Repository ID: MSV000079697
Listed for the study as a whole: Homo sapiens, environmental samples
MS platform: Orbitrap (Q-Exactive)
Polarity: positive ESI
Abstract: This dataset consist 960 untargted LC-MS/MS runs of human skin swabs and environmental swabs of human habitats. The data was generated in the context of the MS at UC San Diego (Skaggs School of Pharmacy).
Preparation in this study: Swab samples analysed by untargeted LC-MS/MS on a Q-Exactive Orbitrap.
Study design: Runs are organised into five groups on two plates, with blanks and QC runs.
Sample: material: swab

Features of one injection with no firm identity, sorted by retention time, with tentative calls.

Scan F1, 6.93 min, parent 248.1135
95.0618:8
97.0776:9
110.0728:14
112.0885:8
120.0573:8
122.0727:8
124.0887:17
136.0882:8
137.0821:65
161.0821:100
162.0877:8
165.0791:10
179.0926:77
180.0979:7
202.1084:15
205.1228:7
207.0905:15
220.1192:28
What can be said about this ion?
Tentative formulas, best first: C10H18NO6+ (72% of fragment height). The first would be C10H17NO6 as [M+H]+. If C10H18NO6+: fragments: 220.1192 C9H18NO5+, 202.1084 C9H16NO4+, 179.0926 C7H15O5+, 161.0821 C7H13O4+, 137.0821 C5H13O4+. Precursor loses CO to 220.1192, CH2O2 to 202.1084.

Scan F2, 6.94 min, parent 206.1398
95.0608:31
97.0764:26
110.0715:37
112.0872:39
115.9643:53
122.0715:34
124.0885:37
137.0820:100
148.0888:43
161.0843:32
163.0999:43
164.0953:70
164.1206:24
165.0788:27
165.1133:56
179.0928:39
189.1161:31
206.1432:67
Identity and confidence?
Fragments with one fitting formula: 122.0715 C6H8N3+, 112.0872 C5H10N3+, 110.0715 C5H8N3+, 97.0764 C5H9N2+, 95.0608 C5H7N2+. Often a marker: 110.0715 (histidine immonium); isomers are possible.

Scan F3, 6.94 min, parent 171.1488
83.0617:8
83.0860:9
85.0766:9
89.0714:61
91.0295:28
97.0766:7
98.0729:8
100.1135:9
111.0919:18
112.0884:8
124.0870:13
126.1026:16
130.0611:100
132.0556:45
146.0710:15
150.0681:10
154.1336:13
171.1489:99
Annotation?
Best ion formula, uncertain: C9H19N2O+. A better scan would help confirm this.

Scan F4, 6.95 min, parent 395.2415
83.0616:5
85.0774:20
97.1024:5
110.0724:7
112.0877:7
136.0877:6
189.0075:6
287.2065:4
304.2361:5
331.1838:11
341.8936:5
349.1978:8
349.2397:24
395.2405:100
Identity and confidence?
Best ion formula, uncertain: C20H36NaO6+. A better scan would help confirm this.

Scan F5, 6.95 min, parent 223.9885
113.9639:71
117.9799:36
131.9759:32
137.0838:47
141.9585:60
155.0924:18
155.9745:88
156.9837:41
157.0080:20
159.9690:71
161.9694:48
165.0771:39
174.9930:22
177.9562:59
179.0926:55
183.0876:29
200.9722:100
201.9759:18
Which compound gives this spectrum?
Reads as inorganic or metal-containing ion. (p = 0.80)

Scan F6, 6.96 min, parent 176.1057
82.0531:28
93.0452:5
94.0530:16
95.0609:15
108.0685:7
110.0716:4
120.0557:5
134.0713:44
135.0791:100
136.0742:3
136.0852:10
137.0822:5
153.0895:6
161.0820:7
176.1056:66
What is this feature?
Fragments with one fitting formula: 134.0713 C7H8N3+.

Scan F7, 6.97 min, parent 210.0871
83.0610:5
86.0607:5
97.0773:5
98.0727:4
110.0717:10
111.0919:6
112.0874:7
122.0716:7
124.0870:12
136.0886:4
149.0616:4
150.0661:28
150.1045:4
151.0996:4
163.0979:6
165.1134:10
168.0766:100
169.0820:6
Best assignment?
Best ion formula, uncertain: C9H12N3O3+. The call may need more than this one scan. (p = 0.70).
Peak assignments: 83.0610 C4H7N2+; 86.0607 C4H8NO+; 97.0773 C5H9N2+; 110.0717 C5H8N3+; 111.0919 C6H11N2+ loss of C3HNO3; 112.0874 C5H10N3+ loss of C4H2O3; 122.0716 C6H8N3+ loss of C3H4O3; 124.0870 C6H10N3+ loss of C3H2O3; 150.0661 C7H8N3O+ loss of C2H4O2; 168.0766 C7H10N3O2+ loss of C2H2O

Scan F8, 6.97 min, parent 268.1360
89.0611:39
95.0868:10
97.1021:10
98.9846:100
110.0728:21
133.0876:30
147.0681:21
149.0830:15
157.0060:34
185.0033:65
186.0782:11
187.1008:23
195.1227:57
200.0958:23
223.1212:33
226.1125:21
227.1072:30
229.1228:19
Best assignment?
Fragments with one fitting formula: 149.0830 C7H9N4+, 97.1021 C7H13+.

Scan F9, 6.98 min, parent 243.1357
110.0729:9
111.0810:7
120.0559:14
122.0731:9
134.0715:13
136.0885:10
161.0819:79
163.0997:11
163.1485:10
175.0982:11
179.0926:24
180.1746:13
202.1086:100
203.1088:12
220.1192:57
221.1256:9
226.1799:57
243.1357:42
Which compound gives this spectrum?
The ion is C12H15N6+. This ion alone may not settle the call.

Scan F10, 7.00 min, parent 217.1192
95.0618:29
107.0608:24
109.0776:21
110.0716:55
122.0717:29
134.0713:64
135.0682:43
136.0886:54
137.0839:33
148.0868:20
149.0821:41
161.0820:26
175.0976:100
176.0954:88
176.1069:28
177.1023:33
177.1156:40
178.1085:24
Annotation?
Fragments with one fitting formula: 148.0868 C8H10N3+, 134.0713 C7H8N3+, 122.0717 C6H8N3+, 110.0716 C5H8N3+. Often a marker: 110.0716 (histidine immonium); isomers are possible.

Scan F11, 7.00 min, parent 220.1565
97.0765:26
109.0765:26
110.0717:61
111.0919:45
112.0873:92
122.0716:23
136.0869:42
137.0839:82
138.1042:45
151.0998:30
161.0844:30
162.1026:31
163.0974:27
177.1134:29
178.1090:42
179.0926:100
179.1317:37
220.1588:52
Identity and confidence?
Precursor loses C3H9N to 161.0844. Fragments with one fitting formula: 162.1026 C9H12N3+, 136.0869 C7H10N3+, 122.0716 C6H8N3+, 112.0873 C5H10N3+, 111.0919 C6H11N2+, 110.0717 C5H8N3+, 109.0765 C6H9N2+, 97.0765 C5H9N2+. Often a marker: 110.0717 (histidine immonium); isomers are possible.

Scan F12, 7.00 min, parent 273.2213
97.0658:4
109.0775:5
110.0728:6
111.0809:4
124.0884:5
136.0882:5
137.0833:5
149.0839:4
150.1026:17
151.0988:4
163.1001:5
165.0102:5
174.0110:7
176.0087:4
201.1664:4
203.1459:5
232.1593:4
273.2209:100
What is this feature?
Fragments with one fitting formula: 111.0809 C7H11O+, 97.0658 C6H9O+.

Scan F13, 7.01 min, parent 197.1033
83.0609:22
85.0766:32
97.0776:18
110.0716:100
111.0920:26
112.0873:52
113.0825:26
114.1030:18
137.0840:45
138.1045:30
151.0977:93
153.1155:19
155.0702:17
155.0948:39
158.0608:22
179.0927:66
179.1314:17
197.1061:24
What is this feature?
C8H13N4O2+; most likely C8H12N4O2 as [M+H]+. No structure assigned. (p = 0.84).
Peak assignments: 83.0609 C4H7N2+; 85.0766 C4H9N2+; 110.0716 C5H8N3+ loss of C3H5NO2; 111.0920 C6H11N2+ loss of C2H2N2O2; 112.0873 C5H10N3+ loss of C3H3NO2; 113.0825 C4H9N4+ loss of C4H4O2; 114.1030 C5H12N3+ loss of C3HNO2; 151.0977 C7H11N4+ loss of CH2O2; 155.0702 C6H9N3O2+•; 179.0927 C8H11N4O+ loss of H2O; 197.1061 precursor
Possible structures for C8H12N4O2 [M+H]+ (probability): 2-acetamido-3-(1H-imidazol-5-yl)propanamide, CC(=O)NC(Cc1cnc[nH]1)C(N)=O 0.09; N-acetyl-2-amino-3-(1H-imidazol-5-yl)propanamide, CC(=O)NC(=O)C(N)Cc1cnc[nH]1 0.06; CC(=N)NC(Cc1cnc[nH]1)C(=O)O (in silico) 0.03; not listed 0.82

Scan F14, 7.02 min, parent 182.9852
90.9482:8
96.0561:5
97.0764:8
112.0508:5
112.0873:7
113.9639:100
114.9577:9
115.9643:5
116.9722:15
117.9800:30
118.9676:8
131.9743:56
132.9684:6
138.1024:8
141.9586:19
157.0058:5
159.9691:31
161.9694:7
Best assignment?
Reads as inorganic or metal-containing ion. (p = 0.80)

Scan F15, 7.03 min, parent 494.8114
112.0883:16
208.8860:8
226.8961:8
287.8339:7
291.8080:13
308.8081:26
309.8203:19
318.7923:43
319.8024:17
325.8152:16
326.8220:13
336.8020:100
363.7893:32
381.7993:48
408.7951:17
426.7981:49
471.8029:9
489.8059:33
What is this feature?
Reads as inorganic or metal-containing ion. (p = 0.80)
